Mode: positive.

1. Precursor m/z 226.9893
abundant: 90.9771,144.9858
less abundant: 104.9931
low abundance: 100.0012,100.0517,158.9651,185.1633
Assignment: Likely inorganic or metal-containing ion. Observed at 2.8 min.

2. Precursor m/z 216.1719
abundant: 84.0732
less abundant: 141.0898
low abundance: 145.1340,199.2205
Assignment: Composition C10H22N3O2+; not identified further. A better scan would help confirm this. Much of the strong signal is not assigned to this ion. Observed at 2.8 min.

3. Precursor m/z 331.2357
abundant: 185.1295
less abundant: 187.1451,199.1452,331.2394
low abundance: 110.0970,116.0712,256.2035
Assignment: Formula candidates: C15H31N4O4+ (96% of fragment height). The first would be C15H30N4O4 as [M+H]+. If C15H31N4O4+: assigned ions: 256.2035 C13H26N3O2+, 199.1452 C10H19N2O2+, 187.1451 C9H19N2O2+, 185.1295 C9H17N2O2+, 116.0712 C5H10NO2+, 110.0970 C7H12N+. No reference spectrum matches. Observed at 2.8 min.

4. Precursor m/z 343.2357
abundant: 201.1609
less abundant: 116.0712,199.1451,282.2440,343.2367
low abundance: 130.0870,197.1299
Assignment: Fragments with one fitting formula: 130.0870 C6H12NO2+, 116.0712 C5H10NO2+. No formula scored well. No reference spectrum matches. Observed at 2.8 min.

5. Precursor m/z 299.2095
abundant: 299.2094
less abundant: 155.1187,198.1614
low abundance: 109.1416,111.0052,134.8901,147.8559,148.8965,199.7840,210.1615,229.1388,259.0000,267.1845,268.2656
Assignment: Mass differences fit CH4O to 267.1845. Fragments with one fitting formula: 155.1187 C8H15N2O+. No formula scored well. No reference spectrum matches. Observed at 2.9 min.

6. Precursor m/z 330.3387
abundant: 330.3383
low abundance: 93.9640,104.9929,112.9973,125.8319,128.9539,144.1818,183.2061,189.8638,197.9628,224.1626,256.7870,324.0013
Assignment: Ion formula probably C20H44NO2+. A better scan would help confirm this. Observed at 2.9 min.

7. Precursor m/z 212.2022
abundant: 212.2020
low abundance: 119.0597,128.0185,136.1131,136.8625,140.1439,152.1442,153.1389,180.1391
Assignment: Ion formula probably C13H26NO+. Observed at 2.9 min.

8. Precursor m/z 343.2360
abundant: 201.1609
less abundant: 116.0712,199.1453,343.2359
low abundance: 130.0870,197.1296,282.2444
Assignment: Fragments with one fitting formula: 130.0870 C6H12NO2+, 116.0712 C5H10NO2+. Formula candidates: C16H31N4O4+ (86% of fragment height). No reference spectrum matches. Observed at 3.0 min.

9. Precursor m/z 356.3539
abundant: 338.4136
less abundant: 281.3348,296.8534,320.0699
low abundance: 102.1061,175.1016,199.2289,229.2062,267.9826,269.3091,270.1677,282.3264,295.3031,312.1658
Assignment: Ion formula probably C22H46NO2+. Much of the strong signal is not assigned to this ion. Observed at 3.1 min.

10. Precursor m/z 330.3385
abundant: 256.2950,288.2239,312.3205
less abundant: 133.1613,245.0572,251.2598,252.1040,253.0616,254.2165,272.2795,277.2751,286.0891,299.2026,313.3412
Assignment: Ion formula probably C20H44NO2+. Much of the strong signal is not assigned to this ion. Observed at 3.1 min.

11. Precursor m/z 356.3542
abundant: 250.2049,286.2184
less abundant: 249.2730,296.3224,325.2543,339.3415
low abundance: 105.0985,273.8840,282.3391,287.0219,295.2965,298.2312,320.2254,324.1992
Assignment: Ion formula probably C22H46NO2+. Much of the strong signal is not assigned to this ion. Observed at 3.3 min.

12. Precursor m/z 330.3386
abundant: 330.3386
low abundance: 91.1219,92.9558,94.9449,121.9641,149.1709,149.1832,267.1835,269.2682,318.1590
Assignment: Ion formula probably C20H44NO2+. A better scan would help confirm this. Observed at 3.3 min.

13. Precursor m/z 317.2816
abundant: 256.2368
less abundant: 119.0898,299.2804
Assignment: Composition C17H37N2O3+; not identified further. A better scan would help confirm this. Much of the strong signal is not assigned to this ion. Observed at 3.4 min.

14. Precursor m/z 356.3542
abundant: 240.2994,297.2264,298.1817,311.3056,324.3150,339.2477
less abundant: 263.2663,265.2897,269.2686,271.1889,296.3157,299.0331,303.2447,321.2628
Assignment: Ion formula probably C22H46NO2+. Much of the strong signal is not assigned to this ion. Observed at 3.6 min.

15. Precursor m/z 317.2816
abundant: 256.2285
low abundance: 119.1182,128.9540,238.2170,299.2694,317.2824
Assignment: Likely formula C17H36N2O3 ([M+H]+, ion C17H37N2O3+). Observed at 3.6 min.
Assigned peaks: 317.2824: C17H37N2O3+ (precursor); 256.2285: C15H30NO2+; 238.2170: C15H28NO+; 119.1182: C5H15N2O+
Possible structures for C17H36N2O3 [M+H]+ (probability): O=C(CCCCCCCCCCCO)NCCCNCCO (in silico): 8%; CCCCCCCCCC(O)CC(=O)NCCCNCCO (in silico): 7%; not listed: 85%

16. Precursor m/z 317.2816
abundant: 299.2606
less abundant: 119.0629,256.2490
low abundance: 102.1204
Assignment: Composition C17H37N2O3+; not identified further. A better scan would help confirm this. Much of the strong signal is not assigned to this ion. Observed at 3.6 min.

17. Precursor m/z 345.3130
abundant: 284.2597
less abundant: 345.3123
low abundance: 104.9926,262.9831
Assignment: Formula candidates: C19H41N2O3+ (37% of fragment height). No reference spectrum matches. Observed at 3.6 min.

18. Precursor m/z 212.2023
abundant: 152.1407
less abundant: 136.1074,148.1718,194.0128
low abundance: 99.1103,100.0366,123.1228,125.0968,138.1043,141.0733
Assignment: Ion formula probably C13H26NO+. A better scan would help confirm this. Much of the strong signal is not assigned to this ion. Observed at 3.7 min.

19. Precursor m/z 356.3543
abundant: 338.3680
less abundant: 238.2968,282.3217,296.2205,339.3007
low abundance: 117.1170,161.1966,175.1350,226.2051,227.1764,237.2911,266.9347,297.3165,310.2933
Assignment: Ion formula probably C22H46NO2+. A better scan would help confirm this. Much of the strong signal is not assigned to this ion. Observed at 3.8 min.

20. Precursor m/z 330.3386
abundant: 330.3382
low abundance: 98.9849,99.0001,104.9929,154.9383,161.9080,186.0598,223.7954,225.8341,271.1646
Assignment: Ion formula probably C20H44NO2+. Observed at 3.8 min.

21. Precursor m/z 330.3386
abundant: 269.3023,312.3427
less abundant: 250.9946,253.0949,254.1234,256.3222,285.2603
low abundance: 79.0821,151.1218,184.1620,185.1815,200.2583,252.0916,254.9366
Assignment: Ion formula probably C20H44NO2+. Much of the strong signal is not assigned to this ion. Observed at 3.8 min.

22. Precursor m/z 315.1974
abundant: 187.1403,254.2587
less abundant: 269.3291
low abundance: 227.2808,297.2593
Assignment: Ion formula probably C20H27O3+. A better scan would help confirm this. Much of the strong signal is not assigned to this ion. Observed at 3.9 min.

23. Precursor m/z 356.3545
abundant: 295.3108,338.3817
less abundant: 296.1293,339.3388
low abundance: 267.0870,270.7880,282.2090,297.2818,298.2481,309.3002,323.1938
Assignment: Ion formula probably C22H46NO2+. A better scan would help confirm this. Much of the strong signal is not assigned to this ion. Observed at 4.1 min.

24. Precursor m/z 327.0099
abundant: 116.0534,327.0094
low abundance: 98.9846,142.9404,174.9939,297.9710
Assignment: Ion formula probably C9H19Cl3O4P+. The call may need more than this one scan. Much of the strong signal is not assigned to this ion. Observed at 4.2 min.

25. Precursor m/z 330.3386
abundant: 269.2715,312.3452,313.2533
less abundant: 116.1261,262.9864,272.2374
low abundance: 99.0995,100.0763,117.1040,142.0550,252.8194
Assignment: Composition C20H44NO2+; not identified further. Much of the strong signal is not assigned to this ion. Observed at 4.2 min.

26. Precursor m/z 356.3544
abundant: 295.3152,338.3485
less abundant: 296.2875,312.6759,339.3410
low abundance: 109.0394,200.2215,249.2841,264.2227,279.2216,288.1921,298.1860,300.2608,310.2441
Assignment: Ion formula probably C22H46NO2+. A better scan would help confirm this. Much of the strong signal is not assigned to this ion. Observed at 4.3 min.

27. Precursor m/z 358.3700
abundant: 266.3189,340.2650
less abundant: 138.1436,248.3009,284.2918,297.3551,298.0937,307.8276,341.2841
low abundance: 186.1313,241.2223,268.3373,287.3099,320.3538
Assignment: Ion formula probably C22H48NO2+. Much of the strong signal is not assigned to this ion. Observed at 4.3 min.

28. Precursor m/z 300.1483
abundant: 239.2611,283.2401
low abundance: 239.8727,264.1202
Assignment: Ion formula probably C14H23ClN3O2+. A better scan would help confirm this. Much of the strong signal is not assigned to this ion. Observed at 4.4 min.

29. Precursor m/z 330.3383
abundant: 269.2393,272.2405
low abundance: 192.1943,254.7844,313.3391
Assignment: Ion formula probably C20H44NO2+. Much of the strong signal is not assigned to this ion. Observed at 4.6 min.

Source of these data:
Source: Homo sapiens
Acquired on: LTQ Orbitrap Velos
Study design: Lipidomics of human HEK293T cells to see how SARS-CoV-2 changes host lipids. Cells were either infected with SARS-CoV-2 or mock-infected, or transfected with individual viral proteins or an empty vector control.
Sample: time: 48 h; material: cells; treatment: viral protein NSP11 plasmid; strain: HEK293T
Data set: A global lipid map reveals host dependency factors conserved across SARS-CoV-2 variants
